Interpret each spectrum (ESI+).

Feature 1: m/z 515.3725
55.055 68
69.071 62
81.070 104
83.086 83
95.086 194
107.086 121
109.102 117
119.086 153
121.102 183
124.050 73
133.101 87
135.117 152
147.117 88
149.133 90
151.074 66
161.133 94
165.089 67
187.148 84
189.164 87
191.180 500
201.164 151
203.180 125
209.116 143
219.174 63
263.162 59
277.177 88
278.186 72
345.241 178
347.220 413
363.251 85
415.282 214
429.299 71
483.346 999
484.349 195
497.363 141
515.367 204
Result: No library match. Formula: undetermined. Fragments with one fitting formula: 161.133 C12H17+, 149.133 C11H17+, 147.117 C11H15+, 119.086 C9H11+, 109.102 C8H13+, 107.086 C8H11+, 95.086 C7H11+, 83.086 C6H11+, 81.070 C6H9+, 69.071 C5H9+, 55.055 C4H7+. tR 426 s.

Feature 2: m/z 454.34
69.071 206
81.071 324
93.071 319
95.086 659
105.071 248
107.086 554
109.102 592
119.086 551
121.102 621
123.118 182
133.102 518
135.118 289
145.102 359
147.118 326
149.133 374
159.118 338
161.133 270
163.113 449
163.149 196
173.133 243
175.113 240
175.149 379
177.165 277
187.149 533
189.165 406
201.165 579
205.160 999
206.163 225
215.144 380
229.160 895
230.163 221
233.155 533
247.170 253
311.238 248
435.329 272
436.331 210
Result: The ion is C30H45O3+. What was isolated is the M+1 isotope of that ion. Estimated probability 0.96. tR 423 s.

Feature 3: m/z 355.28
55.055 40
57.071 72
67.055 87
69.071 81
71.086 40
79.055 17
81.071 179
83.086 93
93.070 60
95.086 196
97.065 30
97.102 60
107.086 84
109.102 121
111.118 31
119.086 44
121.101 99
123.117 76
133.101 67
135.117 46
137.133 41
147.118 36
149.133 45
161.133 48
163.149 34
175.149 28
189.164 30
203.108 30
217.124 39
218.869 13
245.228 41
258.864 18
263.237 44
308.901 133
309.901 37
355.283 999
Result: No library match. Formula: undetermined. Fragments with one fitting formula: 163.149 C12H19+, 149.133 C11H17+, 147.118 C11H15+, 137.133 C10H17+, 123.117 C9H15+, 119.086 C9H11+, 111.118 C8H15+, 109.102 C8H13+, 107.086 C8H11+, 97.102 C7H13+, 97.065 C6H9O+, 95.086 C7H11+, 93.070 C7H9+, 83.086 C6H11+, 81.071 C6H9+, 79.055 C6H7+, 71.086 C5H11+, 69.071 C5H9+, 67.055 C5H7+, 57.071 C4H9+, 55.055 C4H7+. tR 424 s.

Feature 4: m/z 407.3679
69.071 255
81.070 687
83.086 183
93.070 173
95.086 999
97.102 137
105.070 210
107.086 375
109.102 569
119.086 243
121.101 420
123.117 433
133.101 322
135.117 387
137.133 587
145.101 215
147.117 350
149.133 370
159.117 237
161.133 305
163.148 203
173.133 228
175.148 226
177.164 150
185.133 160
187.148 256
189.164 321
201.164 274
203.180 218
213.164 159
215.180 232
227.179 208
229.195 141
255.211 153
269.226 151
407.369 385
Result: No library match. Formula: undetermined. Fragments with one fitting formula: 173.133 C13H17+, 163.148 C12H19+, 161.133 C12H17+, 159.117 C12H15+, 149.133 C11H17+, 147.117 C11H15+, 145.101 C11H13+, 137.133 C10H17+, 123.117 C9H15+, 119.086 C9H11+, 109.102 C8H13+, 107.086 C8H11+, 105.070 C8H9+, 97.102 C7H13+, 95.086 C7H11+, 93.070 C7H9+, 83.086 C6H11+, 81.070 C6H9+, 69.071 C5H9+. tR 418 s.

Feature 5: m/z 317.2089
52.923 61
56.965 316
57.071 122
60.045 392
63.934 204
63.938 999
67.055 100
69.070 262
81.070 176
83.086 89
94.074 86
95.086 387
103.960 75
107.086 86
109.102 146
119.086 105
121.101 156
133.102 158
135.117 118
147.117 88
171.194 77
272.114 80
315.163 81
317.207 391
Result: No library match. Formula: undetermined. Fragments with one fitting formula: 147.117 C11H15+, 119.086 C9H11+, 109.102 C8H13+, 107.086 C8H11+, 95.086 C7H11+, 83.086 C6H11+, 81.070 C6H9+, 69.070 C5H9+, 67.055 C5H7+, 60.045 C2H6NO+, 57.071 C4H9+. tR 417 s.

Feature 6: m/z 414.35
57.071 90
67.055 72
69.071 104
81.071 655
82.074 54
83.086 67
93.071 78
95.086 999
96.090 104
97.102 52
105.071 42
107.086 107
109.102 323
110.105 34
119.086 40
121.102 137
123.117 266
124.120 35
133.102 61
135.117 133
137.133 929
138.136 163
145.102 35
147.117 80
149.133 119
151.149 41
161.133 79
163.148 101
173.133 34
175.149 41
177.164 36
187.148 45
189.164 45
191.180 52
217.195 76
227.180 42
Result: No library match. Formula: undetermined. Fragments with one fitting formula: 163.148 C12H19+, 161.133 C12H17+, 149.133 C11H17+, 147.117 C11H15+, 137.133 C10H17+, 123.117 C9H15+, 109.102 C8H13+, 107.086 C8H11+, 97.102 C7H13+, 95.086 C7H11+, 93.071 C7H9+, 83.086 C6H11+, 81.071 C6H9+, 69.071 C5H9+, 67.055 C5H7+, 57.071 C4H9+. tR 425 s.

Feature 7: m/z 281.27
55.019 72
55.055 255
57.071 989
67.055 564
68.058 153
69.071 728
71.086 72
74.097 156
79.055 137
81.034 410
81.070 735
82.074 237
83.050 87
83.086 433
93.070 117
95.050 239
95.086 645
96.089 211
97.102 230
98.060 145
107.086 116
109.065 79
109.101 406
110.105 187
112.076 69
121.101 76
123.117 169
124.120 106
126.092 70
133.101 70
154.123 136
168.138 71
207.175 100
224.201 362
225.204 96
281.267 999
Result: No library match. Formula: undetermined. Fragments with one fitting formula: 81.070 C6H9+, 81.034 C5H5O+, 79.055 C6H7+, 74.097 C4H12N+, 71.086 C5H11+, 69.071 C5H9+, 67.055 C5H7+, 57.071 C4H9+, 55.055 C4H7+, 55.019 C3H3O+. tR 417 s.

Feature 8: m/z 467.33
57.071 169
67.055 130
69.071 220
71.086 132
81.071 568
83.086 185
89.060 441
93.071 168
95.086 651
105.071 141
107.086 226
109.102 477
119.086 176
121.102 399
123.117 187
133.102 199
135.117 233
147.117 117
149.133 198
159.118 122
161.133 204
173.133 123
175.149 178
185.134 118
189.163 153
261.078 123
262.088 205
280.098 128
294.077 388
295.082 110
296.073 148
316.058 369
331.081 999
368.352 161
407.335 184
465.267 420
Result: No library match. Formula: undetermined. Fragments with one fitting formula: 173.133 C13H17+, 161.133 C12H17+, 159.118 C12H15+, 149.133 C11H17+, 147.117 C11H15+, 123.117 C9H15+, 119.086 C9H11+, 109.102 C8H13+, 107.086 C8H11+, 105.071 C8H9+, 95.086 C7H11+, 93.071 C7H9+, 89.060 C4H9O2+, 83.086 C6H11+, 81.071 C6H9+, 71.086 C5H11+, 69.071 C5H9+, 67.055 C5H7+. Commonly read as 89.060 (polyethylene glycol unit), though other structures fit. tR 420 s.

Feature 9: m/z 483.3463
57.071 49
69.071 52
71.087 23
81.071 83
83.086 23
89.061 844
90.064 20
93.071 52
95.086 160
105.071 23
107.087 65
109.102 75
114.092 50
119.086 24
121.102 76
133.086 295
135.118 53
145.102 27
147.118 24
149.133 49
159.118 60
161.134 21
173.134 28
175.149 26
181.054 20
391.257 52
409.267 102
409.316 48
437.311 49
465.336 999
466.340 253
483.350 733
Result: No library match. Formula: undetermined. Fragments with one fitting formula: 95.086 C7H11+, 89.061 C4H9O2+. Commonly read as 89.061 (polyethylene glycol unit), though other structures fit. tR 421 s.

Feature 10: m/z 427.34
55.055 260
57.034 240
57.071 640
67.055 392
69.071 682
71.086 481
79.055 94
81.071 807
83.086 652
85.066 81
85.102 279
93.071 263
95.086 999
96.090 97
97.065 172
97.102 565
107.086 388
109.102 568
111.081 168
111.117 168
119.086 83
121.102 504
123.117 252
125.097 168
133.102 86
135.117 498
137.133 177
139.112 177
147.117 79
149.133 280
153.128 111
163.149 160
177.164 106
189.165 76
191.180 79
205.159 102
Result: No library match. Formula: undetermined. Fragments with one fitting formula: 163.149 C12H19+, 153.128 C10H17O+, 149.133 C11H17+, 147.117 C11H15+, 139.112 C9H15O+, 137.133 C10H17+, 125.097 C8H13O+, 123.117 C9H15+, 119.086 C9H11+, 111.117 C8H15+, 111.081 C7H11O+, 109.102 C8H13+, 107.086 C8H11+, 97.102 C7H13+, 97.065 C6H9O+, 95.086 C7H11+, 93.071 C7H9+, 85.102 C6H13+, 85.066 C5H9O+, 83.086 C6H11+, 81.071 C6H9+, 79.055 C6H7+, 71.086 C5H11+, 69.071 C5H9+, 67.055 C5H7+, 57.071 C4H9+, 57.034 C3H5O+, 55.055 C4H7+. tR 420 s.

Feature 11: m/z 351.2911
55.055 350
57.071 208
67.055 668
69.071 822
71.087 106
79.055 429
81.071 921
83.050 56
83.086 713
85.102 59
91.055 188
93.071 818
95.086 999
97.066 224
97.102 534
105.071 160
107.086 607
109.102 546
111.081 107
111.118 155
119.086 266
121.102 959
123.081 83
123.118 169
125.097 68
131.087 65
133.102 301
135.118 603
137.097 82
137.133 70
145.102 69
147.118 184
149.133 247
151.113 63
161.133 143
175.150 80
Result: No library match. Formula: undetermined. Fragments with one fitting formula: 161.133 C12H17+, 151.113 C10H15O+, 149.133 C11H17+, 147.118 C11H15+, 145.102 C11H13+, 137.133 C10H17+, 137.097 C9H13O+, 123.118 C9H15+, 123.081 C8H11O+, 119.086 C9H11+, 111.118 C8H15+, 111.081 C7H11O+, 109.102 C8H13+, 107.086 C8H11+, 105.071 C8H9+, 97.102 C7H13+, 95.086 C7H11+, 93.071 C7H9+, 91.055 C7H7+. Commonly read as 91.055 (benzyl or tropylium), though other structures fit. tR 422 s.

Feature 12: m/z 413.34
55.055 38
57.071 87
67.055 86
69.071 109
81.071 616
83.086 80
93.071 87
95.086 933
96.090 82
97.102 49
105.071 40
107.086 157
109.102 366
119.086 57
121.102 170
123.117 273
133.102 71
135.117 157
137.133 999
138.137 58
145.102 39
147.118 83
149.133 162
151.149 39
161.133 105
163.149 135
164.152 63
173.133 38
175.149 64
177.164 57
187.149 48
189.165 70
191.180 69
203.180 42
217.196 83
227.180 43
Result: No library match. Formula: undetermined. Fragments with one fitting formula: 163.149 C12H19+, 161.133 C12H17+, 149.133 C11H17+, 147.118 C11H15+, 137.133 C10H17+, 123.117 C9H15+, 119.086 C9H11+, 109.102 C8H13+, 107.086 C8H11+, 95.086 C7H11+, 93.071 C7H9+, 83.086 C6H11+, 81.071 C6H9+, 69.071 C5H9+, 67.055 C5H7+, 57.071 C4H9+. tR 424 s.

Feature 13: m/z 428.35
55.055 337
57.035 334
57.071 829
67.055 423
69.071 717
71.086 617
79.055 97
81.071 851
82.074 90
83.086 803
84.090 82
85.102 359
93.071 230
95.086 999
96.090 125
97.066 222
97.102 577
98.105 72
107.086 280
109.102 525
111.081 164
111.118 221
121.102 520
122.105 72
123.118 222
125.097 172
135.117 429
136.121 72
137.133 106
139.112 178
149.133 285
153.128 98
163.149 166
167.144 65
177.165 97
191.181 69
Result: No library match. Formula: undetermined. Fragments with one fitting formula: 167.144 C11H19O+, 163.149 C12H19+, 153.128 C10H17O+, 149.133 C11H17+, 139.112 C9H15O+, 137.133 C10H17+, 125.097 C8H13O+, 123.118 C9H15+, 111.118 C8H15+, 111.081 C7H11O+, 109.102 C8H13+, 107.086 C8H11+, 97.102 C7H13+, 97.066 C6H9O+, 95.086 C7H11+, 93.071 C7H9+, 85.102 C6H13+, 83.086 C6H11+, 81.071 C6H9+, 79.055 C6H7+. tR 421 s.

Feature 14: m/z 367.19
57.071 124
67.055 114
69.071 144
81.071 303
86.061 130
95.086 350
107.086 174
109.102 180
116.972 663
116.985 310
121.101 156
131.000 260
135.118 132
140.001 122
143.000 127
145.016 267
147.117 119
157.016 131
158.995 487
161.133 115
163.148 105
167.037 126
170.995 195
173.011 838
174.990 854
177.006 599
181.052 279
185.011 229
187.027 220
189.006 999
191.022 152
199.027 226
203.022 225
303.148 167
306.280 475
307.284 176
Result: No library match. Formula: undetermined. Fragments with one fitting formula: 163.148 C12H19+, 161.133 C12H17+, 147.117 C11H15+, 109.102 C8H13+, 107.086 C8H11+, 95.086 C7H11+, 86.061 C4H8NO+, 81.071 C6H9+, 69.071 C5H9+, 67.055 C5H7+, 57.071 C4H9+. tR 424 s.

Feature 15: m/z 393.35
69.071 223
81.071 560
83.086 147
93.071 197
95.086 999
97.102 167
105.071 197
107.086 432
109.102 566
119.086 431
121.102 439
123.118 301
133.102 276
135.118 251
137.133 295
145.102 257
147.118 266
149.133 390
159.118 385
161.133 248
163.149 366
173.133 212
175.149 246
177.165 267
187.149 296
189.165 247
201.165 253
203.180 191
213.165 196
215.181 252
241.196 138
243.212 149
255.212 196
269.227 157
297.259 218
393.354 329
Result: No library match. Formula: undetermined. Fragments with one fitting formula: 173.133 C13H17+, 163.149 C12H19+, 161.133 C12H17+, 159.118 C12H15+, 149.133 C11H17+, 147.118 C11H15+, 145.102 C11H13+, 137.133 C10H17+, 123.118 C9H15+, 119.086 C9H11+, 109.102 C8H13+, 107.086 C8H11+, 105.071 C8H9+, 97.102 C7H13+, 95.086 C7H11+, 93.071 C7H9+, 83.086 C6H11+. tR 422 s.

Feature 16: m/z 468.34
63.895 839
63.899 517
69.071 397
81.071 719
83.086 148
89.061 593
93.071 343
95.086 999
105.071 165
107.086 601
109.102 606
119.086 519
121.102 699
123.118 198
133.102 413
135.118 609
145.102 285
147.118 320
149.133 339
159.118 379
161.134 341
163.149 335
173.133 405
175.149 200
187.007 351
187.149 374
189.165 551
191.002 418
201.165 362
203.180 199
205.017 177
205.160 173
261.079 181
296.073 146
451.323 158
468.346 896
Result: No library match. Formula: undetermined. Fragments with one fitting formula: 173.133 C13H17+, 159.118 C12H15+, 149.133 C11H17+, 147.118 C11H15+, 145.102 C11H13+, 123.118 C9H15+, 119.086 C9H11+, 107.086 C8H11+, 105.071 C8H9+, 95.086 C7H11+, 93.071 C7H9+, 89.061 C4H9O2+, 83.086 C6H11+. Commonly read as 89.061 (polyethylene glycol unit), though other structures fit. tR 423 s.

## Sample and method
Species: Euphorbiaceae
Acquired on: Q-Exactive Plus
Preparation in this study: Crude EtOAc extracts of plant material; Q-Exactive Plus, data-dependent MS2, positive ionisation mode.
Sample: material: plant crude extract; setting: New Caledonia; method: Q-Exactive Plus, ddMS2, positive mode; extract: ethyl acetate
Dataset: New Caledonian Euphorbiaceae part1
